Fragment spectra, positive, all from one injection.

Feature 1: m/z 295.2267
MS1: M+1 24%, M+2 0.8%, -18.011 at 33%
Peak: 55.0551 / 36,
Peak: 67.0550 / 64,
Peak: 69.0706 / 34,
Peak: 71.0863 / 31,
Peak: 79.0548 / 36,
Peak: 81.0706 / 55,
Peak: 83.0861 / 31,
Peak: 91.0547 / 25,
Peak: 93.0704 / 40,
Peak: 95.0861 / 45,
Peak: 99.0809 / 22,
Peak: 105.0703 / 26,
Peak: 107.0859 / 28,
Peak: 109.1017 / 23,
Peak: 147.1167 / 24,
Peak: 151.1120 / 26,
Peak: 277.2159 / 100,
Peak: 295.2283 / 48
The ion is C18H31O3+. It comes off at 264 s. CE 40.
Peak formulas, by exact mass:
m/z 295.2283 C18H31O3+ precursor
m/z 151.1120 C10H15O+
m/z 147.1167 C11H15+
m/z 109.1017 C8H13+
m/z 107.0859 C8H11+
m/z 105.0703 C8H9+
m/z 99.0809 C6H11O+
m/z 95.0861 C7H11+
m/z 93.0704 C7H9+
m/z 91.0547 C7H7+
m/z 83.0861 C6H11+
m/z 81.0706 C6H9+
m/z 79.0548 C6H7+
m/z 71.0863 C5H11+
m/z 69.0706 C5H9+
m/z 67.0550 C5H7+
m/z 55.0551 C4H7+

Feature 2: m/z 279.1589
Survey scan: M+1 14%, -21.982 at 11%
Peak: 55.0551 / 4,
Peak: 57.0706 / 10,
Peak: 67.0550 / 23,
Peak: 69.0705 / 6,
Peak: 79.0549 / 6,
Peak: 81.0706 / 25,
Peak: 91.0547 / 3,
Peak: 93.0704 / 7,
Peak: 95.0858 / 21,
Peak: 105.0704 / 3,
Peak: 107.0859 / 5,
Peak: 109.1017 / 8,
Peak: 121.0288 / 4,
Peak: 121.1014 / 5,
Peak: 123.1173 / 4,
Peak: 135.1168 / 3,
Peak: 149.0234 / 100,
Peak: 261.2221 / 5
Tentatively Dibutyl phthalate, CCCCOC(=O)c1ccccc1C(=O)OCCCC or a related isomer (C16H22O4, [M+H]+). It comes off at 265 s. CE 40.
Peak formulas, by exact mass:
m/z 149.0234 C8H5O3+
m/z 123.1173 C9H15+
m/z 121.1014 C9H13+
m/z 109.1017 C8H13+
m/z 107.0859 C8H11+
m/z 95.0858 C7H11+
m/z 93.0704 C7H9+
m/z 81.0706 C6H9+
m/z 79.0549 C6H7+
m/z 69.0705 C5H9+
m/z 67.0550 C5H7+
m/z 57.0706 C4H9+
m/z 55.0551 C4H7+
Structure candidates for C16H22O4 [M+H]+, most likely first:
Dibutyl phthalate, CCCCOC(=O)c1ccccc1C(=O)OCCCC: 66%
Diisobutyl phthalate, CC(C)COC(=O)c1ccccc1C(=O)OCC(C)C: 6%
none of these: 28%

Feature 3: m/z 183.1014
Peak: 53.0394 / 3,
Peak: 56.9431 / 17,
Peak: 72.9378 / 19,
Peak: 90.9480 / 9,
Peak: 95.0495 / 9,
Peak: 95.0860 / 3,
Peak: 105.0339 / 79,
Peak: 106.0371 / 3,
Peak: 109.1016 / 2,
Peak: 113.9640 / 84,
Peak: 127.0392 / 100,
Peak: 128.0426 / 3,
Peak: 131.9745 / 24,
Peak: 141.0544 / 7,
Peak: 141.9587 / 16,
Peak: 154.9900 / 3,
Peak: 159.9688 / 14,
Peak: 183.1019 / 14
Ion formula probably C10H15O3+. The spectrum may be mixed. It comes off at 277 s. CE 40.
Peak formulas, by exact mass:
m/z 183.1019 C10H15O3+ precursor
m/z 141.0544 C7H9O3+ loss of C3H6
m/z 127.0392 C6H7O3+ loss of C4H8
m/z 105.0339 C7H5O+ loss of C3H10O2
m/z 95.0495 C6H7O+ loss of C4H8O2

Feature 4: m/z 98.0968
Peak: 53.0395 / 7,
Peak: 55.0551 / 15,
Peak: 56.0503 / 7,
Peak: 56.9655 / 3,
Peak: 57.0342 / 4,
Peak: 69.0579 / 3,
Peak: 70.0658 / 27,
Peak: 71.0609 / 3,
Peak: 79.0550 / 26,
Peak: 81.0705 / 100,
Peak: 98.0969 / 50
Ion C6H12N+, likely [M+H]+ of C6H11N; structure open. The spectrum may be mixed. It comes off at 287 s. CE 40.
Peak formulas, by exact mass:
m/z 98.0969 C6H12N+ precursor
m/z 81.0705 C6H9+ loss of NH3
m/z 70.0658 C4H8N+ loss of C2H4
m/z 56.0503 C3H6N+ loss of C3H6
m/z 55.0551 C4H7+ loss of C2H5N
m/z 53.0395 C4H5+ loss of C2H7N

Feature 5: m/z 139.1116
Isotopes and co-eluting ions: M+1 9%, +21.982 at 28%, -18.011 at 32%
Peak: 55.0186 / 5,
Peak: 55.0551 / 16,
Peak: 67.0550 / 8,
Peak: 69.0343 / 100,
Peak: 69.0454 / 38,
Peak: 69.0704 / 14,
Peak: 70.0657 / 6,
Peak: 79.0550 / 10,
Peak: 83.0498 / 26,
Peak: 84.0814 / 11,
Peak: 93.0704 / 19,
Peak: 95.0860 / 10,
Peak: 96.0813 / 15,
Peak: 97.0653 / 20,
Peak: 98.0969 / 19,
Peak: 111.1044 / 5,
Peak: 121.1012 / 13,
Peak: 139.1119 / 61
Mass differences fit H2O to 121.1012, C3H6 to 97.0653, C2H6O to 93.0704, C4H8 to 83.0498. Low-mass fragments fit 121.1012 C9H13+, 98.0969 C6H12N+, 97.0653 C6H9O+, 96.0813 C6H10N+, 95.0860 C7H11+, 93.0704 C7H9+, 84.0814 C5H10N+, 83.0498 C5H7O+, 79.0550 C6H7+, 70.0657 C4H8N+, 69.0704 C5H9+, 69.0454 C3H5N2+, 69.0343 C4H5O+, 67.0550 C5H7+, 55.0551 C4H7+, 55.0186 C3H3O+. It comes off at 267 s. CE 40.

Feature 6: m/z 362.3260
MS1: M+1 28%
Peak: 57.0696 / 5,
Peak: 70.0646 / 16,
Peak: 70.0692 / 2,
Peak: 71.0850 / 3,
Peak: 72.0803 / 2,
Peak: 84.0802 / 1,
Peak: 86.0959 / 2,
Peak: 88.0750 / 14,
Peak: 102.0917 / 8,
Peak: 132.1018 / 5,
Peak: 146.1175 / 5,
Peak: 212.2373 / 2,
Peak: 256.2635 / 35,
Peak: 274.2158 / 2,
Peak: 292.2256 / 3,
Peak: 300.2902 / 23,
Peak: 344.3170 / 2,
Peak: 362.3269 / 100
Tentatively CCCCCCCCCCCCN(CCOCCO)CCOCCO or a related isomer (C20H43NO4, [M+H]+). Class: Organonitrogen compounds. It comes off at 280 s. CE 40.
Peak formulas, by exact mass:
m/z 362.3269 C20H44NO4+ precursor
m/z 344.3170 C20H42NO3+ loss of H2O
m/z 300.2902 C18H38NO2+ loss of C2H6O2
m/z 256.2635 C16H34NO+
m/z 212.2373 C14H30N+
m/z 146.1175 C7H16NO2+
m/z 132.1018 C6H14NO2+
m/z 102.0917 C5H12NO+
m/z 86.0959 C5H12N+
m/z 84.0802 C5H10N+
m/z 72.0803 C4H10N+
m/z 71.0850 C5H11+
m/z 70.0646 C4H8N+
m/z 57.0696 C4H9+
Structure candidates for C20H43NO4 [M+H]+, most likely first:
CCCCCCCCCCCCN(CCOCCO)CCOCCO: 55%
none of these: 45%

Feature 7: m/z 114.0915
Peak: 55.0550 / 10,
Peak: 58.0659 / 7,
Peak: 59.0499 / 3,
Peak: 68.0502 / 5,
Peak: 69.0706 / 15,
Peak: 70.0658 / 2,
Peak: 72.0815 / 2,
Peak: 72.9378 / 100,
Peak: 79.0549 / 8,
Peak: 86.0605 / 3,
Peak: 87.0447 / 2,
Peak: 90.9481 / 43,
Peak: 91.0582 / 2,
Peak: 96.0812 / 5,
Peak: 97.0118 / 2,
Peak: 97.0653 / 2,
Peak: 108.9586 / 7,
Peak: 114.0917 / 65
Ion formula probably C6H12NO+. The spectrum may be mixed. It comes off at 260 s. CE 40.

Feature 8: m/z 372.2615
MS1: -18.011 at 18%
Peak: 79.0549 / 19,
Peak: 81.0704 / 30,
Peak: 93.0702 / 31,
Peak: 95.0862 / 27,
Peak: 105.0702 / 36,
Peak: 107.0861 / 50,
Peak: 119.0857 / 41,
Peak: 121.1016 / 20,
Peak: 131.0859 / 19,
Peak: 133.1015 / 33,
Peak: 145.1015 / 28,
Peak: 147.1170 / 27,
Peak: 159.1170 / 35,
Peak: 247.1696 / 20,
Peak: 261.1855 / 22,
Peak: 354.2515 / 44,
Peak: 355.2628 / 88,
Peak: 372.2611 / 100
The ion is C24H35O3+. The selected precursor is its M+1 isotope peak. It comes off at 262 s. CE 40.

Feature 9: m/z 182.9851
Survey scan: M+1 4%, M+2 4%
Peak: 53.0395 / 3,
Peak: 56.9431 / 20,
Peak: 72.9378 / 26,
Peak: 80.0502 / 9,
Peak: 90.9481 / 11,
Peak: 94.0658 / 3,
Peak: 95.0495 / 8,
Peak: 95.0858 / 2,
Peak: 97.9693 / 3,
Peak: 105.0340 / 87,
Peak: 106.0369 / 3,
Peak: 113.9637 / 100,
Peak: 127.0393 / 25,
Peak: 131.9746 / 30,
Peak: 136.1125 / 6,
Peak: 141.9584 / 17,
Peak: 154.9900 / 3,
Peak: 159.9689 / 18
Reads as inorganic or metal-containing ion. It comes off at 274 s. CE 40.

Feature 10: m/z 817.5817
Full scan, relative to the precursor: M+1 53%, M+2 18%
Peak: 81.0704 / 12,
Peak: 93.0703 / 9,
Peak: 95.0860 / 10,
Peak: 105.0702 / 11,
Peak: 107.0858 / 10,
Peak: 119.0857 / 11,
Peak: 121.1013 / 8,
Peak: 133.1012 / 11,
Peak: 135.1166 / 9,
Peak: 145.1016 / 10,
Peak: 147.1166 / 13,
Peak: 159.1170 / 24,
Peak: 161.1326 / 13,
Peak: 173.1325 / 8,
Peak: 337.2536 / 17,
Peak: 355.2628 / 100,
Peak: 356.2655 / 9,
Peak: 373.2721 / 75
The ion is C48H81O10+. It comes off at 274 s. CE 40.

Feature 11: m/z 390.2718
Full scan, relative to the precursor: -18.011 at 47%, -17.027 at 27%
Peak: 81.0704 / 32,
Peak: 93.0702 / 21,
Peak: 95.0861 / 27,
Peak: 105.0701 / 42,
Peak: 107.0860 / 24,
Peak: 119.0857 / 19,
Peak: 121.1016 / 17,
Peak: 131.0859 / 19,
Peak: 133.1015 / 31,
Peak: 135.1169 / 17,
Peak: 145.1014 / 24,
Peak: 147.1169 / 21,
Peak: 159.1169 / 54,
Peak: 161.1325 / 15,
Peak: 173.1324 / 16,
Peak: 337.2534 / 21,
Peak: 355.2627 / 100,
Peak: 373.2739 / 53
Ion C24H37O4+, likely [M+H]+ of C24H36O4; structure open. The selected precursor is its M+1 isotope peak. It comes off at 279 s. CE 40.

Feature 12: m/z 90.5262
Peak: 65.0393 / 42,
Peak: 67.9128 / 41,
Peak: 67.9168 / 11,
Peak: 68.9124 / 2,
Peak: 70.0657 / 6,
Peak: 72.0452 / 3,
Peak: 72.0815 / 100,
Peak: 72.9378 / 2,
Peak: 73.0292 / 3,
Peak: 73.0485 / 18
Unknown. The spectrum may be mixed. It comes off at 269 s. CE 40.

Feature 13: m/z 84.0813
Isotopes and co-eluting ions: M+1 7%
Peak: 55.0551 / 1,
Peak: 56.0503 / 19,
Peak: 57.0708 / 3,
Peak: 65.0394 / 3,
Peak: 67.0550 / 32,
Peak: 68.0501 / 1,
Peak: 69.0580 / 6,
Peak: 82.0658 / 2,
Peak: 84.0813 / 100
Ion C5H10N+, likely [M+H]+ of C5H9N; structure open. It comes off at 259 s. CE 40.
Peak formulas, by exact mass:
m/z 84.0813 C5H10N+ precursor
m/z 67.0550 C5H7+ loss of NH3
m/z 57.0708 C4H9+ loss of HCN
m/z 56.0503 C3H6N+ loss of C2H4

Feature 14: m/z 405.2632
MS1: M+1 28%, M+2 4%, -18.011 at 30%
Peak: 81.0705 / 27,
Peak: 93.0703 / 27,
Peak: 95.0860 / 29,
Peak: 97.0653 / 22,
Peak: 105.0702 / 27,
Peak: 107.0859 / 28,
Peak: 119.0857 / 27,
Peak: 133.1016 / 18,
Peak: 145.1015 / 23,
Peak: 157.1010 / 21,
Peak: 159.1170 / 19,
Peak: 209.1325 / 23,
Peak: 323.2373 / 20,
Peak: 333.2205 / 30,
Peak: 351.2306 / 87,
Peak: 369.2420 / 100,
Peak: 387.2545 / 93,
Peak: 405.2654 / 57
Ion C24H37O5+, likely [M+H]+ of C24H36O5; structure open. It comes off at 269 s. CE 40.
Peak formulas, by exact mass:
m/z 405.2654 C24H37O5+ precursor
m/z 387.2545 C24H35O4+ loss of H2O
m/z 323.2373 C23H31O+ loss of CH6O4
m/z 209.1325 C16H17+
m/z 159.1170 C12H15+
m/z 157.1010 C12H13+
m/z 145.1015 C11H13+
m/z 133.1016 C10H13+
m/z 119.0857 C9H11+
m/z 107.0859 C8H11+
m/z 105.0702 C8H9+
m/z 97.0653 C6H9O+
m/z 95.0860 C7H11+
m/z 93.0703 C7H9+
m/z 81.0705 C6H9+
Structure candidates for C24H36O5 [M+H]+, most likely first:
12alpha-hydroxy-3,7-diketocholanic acid, CC(CCC(=O)O)C1CCC2C3C(=O)CC4CC(=O)CCC4(C)C3CC(O)C12C: 15%
3alpha,12alpha-Dihydroxy-6-oxo-5beta-chol-7-en-24-oic Acid, CC(CCC(=O)O)C1CCC2C3=CC(=O)C4CC(O)CCC4(C)C3CC(O)C21C: 9%
6,7-diketolithocholic acid, CC(CCC(=O)O)C1CCC2C3C(=O)C(=O)C4CC(O)CCC4(C)C3CCC12C: 4%
3alpha-Hydroxy-1,7-dioxo-5beta-cholan-24-oic Acid, CC(CCC(=O)O)C1CCC2C3C(=O)CC4CC(O)CC(=O)C4(C)C3CCC12C: 4%
2beta,3beta-Dihydroxy-6-oxo-5alpha-chol-7-en-24-oic acid, CC(CCC(=O)O)C1CCC2C3=CC(=O)C4CC(O)C(O)CC4(C)C3CCC21C: 3%
none of these: 65%

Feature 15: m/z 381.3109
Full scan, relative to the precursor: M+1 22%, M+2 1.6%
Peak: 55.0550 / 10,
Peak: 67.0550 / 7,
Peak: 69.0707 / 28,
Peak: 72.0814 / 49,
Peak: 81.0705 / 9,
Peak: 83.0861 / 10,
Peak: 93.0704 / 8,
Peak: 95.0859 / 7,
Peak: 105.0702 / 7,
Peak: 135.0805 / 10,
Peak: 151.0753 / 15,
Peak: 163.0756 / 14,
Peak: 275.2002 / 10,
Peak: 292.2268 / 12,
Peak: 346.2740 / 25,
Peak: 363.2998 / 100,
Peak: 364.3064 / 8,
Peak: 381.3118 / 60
Ion formula probably C22H41N2O3+. It comes off at 273 s. CE 40.
Peak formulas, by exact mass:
m/z 381.3118 C22H41N2O3+ precursor
m/z 346.2740 C22H36NO2+ loss of H2O + NH3
m/z 163.0756 C10H11O2+
m/z 151.0753 C9H11O2+
m/z 135.0805 C9H11O+
m/z 105.0702 C8H9+
m/z 95.0859 C7H11+
m/z 93.0704 C7H9+
m/z 83.0861 C6H11+
m/z 81.0705 C6H9+
m/z 72.0814 C4H10N+
m/z 69.0707 C5H9+
m/z 67.0550 C5H7+
m/z 55.0550 C4H7+

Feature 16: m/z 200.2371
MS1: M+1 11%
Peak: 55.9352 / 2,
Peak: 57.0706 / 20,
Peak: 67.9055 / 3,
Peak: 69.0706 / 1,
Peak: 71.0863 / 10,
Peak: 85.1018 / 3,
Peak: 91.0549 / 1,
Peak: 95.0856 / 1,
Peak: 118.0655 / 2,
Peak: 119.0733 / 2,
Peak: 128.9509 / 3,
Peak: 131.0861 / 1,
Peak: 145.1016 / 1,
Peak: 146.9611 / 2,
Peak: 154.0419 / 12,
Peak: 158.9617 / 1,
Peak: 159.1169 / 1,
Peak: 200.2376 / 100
Ion formula probably C13H30N+. It comes off at 290 s. CE 40.
Peak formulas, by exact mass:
m/z 200.2376 C13H30N+ precursor
m/z 85.1018 C6H13+
m/z 71.0863 C5H11+
m/z 69.0706 C5H9+
m/z 57.0706 C4H9+

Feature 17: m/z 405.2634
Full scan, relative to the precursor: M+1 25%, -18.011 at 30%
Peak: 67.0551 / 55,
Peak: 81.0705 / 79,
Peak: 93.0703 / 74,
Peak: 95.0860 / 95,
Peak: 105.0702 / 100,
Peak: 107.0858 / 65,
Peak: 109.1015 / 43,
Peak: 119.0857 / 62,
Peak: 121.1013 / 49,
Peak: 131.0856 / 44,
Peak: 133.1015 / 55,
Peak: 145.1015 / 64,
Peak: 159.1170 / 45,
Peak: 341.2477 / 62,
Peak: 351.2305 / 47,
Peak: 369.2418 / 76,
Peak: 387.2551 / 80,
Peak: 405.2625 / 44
Ion C24H37O5+, likely [M+H]+ of C24H36O5; structure open. It comes off at 290 s. CE 40.
Peak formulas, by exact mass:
m/z 405.2625 C24H37O5+ precursor
m/z 387.2551 C24H35O4+ loss of H2O
m/z 341.2477 C23H33O2+ loss of CH2O2 + H2O
m/z 159.1170 C12H15+
m/z 145.1015 C11H13+
m/z 133.1015 C10H13+
m/z 131.0856 C10H11+
m/z 121.1013 C9H13+
m/z 119.0857 C9H11+
m/z 109.1015 C8H13+
m/z 107.0858 C8H11+
m/z 105.0702 C8H9+
m/z 95.0860 C7H11+
m/z 93.0703 C7H9+
m/z 81.0705 C6H9+
m/z 67.0551 C5H7+
Structure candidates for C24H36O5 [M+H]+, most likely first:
6,7-diketolithocholic acid, CC(CCC(=O)O)C1CCC2C3C(=O)C(=O)C4CC(O)CCC4(C)C3CCC12C: 5%
CC(CCC(=O)O)C1CCC2C3CCC4CC(O)C(=O)C(=O)C4(C)C3CCC12C: 4%
2beta,3beta-Dihydroxy-6-oxo-5alpha-chol-7-en-24-oic acid, CC(CCC(=O)O)C1CCC2C3=CC(=O)C4CC(O)C(O)CC4(C)C3CCC21C: 4%
none of these: 87%

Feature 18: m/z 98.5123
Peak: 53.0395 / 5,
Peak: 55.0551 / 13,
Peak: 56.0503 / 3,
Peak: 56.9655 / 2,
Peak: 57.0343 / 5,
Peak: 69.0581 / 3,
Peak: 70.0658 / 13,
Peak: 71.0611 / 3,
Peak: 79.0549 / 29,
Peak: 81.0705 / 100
Unknown. The spectrum may be mixed. It comes off at 289 s. CE 40.

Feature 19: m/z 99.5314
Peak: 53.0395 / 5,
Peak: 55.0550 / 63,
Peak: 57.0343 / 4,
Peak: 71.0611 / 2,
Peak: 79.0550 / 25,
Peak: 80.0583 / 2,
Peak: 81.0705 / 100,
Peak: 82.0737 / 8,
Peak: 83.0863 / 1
No annotation. The spectrum may be mixed. It comes off at 263 s. CE 40.

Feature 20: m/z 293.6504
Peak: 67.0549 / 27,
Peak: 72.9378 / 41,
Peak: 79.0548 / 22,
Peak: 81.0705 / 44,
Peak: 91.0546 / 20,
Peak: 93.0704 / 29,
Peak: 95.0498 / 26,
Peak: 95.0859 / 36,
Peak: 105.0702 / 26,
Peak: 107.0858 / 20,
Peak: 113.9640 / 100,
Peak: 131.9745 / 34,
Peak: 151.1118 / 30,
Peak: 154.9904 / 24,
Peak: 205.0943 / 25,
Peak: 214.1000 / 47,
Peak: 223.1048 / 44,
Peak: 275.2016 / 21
Reads as multiply charged ion. This ion alone may not settle the call. The spectrum may be mixed. It comes off at 264 s. CE 40.

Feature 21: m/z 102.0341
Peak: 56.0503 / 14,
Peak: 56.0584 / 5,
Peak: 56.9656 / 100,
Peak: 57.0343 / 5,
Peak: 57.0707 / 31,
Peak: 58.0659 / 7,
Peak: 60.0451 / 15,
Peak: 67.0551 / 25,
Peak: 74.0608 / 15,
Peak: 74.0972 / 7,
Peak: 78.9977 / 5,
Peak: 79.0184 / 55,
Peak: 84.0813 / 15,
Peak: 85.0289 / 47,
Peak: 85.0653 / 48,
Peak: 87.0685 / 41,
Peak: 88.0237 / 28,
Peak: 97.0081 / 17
No annotation. It comes off at 262 s. CE 40.

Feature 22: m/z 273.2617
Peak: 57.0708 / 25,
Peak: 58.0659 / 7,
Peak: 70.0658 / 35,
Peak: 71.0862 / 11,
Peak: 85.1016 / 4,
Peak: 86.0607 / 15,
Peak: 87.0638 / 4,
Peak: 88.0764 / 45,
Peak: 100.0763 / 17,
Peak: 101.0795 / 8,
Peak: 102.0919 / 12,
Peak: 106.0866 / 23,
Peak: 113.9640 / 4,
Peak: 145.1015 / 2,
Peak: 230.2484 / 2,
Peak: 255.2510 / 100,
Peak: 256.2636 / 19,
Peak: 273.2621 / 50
Ion C16H34NO2+, likely [M+H]+ of C16H33NO2; structure open. The selected precursor is its M+1 isotope peak. The spectrum may be mixed. It comes off at 286 s. CE 40.

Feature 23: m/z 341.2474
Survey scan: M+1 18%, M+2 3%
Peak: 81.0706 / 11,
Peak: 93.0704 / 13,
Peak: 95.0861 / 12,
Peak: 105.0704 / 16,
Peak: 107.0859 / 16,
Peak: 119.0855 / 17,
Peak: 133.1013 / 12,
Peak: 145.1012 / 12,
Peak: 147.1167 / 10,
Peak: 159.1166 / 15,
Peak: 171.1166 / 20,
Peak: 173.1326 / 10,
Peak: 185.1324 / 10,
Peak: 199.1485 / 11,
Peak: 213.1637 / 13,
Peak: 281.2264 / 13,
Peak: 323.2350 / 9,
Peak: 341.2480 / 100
Ion C23H33O2+, likely [M+H-2H2O]+ of C23H36O4; structure open. It comes off at 276 s. CE 40.
Peak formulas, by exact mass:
m/z 341.2480 C23H33O2+ precursor
m/z 281.2264 C21H29+ loss of C2H4O2
m/z 213.1637 C16H21+
m/z 199.1485 C15H19+
m/z 185.1324 C14H17+
m/z 173.1326 C13H17+
m/z 171.1166 C13H15+
m/z 159.1166 C12H15+
m/z 147.1167 C11H15+
m/z 145.1012 C11H13+
m/z 133.1013 C10H13+
m/z 119.0855 C9H11+
m/z 107.0859 C8H11+
m/z 105.0704 C8H9+
m/z 95.0861 C7H11+
m/z 93.0704 C7H9+
m/z 81.0706 C6H9+
Structure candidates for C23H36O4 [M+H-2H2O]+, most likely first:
CC(CC(=O)O)C1CCC2C3C=CC4CC(O)CCC4(C)C3CC(O)C12C: 8%
CC(CC(=O)O)C1C=CC2C3C(O)CC4CC(O)CCC4(C)C3CCC12C (in silico): 3%
none of these: 89%

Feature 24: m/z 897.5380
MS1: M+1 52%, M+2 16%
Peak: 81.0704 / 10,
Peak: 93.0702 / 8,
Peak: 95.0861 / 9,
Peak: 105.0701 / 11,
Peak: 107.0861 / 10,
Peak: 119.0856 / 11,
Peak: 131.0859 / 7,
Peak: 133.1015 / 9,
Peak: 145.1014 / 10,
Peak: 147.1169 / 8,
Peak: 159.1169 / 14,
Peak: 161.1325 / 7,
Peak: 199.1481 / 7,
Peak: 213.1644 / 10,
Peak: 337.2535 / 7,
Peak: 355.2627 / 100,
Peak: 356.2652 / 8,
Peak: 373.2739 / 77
Low-mass fragments fit 161.1325 C12H17+, 159.1169 C12H15+, 147.1169 C11H15+, 145.1014 C11H13+, 133.1015 C10H13+, 131.0859 C10H11+, 119.0856 C9H11+, 107.0861 C8H11+, 105.0701 C8H9+, 95.0861 C7H11+, 93.0702 C7H9+, 81.0704 C6H9+. It comes off at 268 s. CE 40.

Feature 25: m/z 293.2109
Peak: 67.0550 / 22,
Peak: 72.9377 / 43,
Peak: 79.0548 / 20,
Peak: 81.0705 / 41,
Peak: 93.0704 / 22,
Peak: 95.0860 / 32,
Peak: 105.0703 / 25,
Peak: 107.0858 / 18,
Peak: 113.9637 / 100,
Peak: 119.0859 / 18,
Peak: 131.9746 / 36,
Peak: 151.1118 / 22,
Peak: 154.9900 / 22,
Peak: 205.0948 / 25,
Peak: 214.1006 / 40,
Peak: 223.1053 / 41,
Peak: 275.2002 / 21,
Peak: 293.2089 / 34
Ion formula probably C18H29O3+. The spectrum may be mixed. It comes off at 267 s. CE 40.
Peak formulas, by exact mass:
m/z 293.2089 C18H29O3+ precursor
m/z 151.1118 C10H15O+
m/z 119.0859 C9H11+
m/z 107.0858 C8H11+
m/z 105.0703 C8H9+
m/z 95.0860 C7H11+
m/z 93.0704 C7H9+
m/z 81.0705 C6H9+
m/z 79.0548 C6H7+
m/z 67.0550 C5H7+

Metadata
Organism: Mus musculus
MS platform: ABI Sciex 5600 TripleTOF
Sample metadata: material: Feces; treatment: ovariectomy plus saline injection; chromatography: Reversed phase; ACQUITY UPLC BEH C18 (100 x 2.1mm,1.7um); sample source: feces
Study: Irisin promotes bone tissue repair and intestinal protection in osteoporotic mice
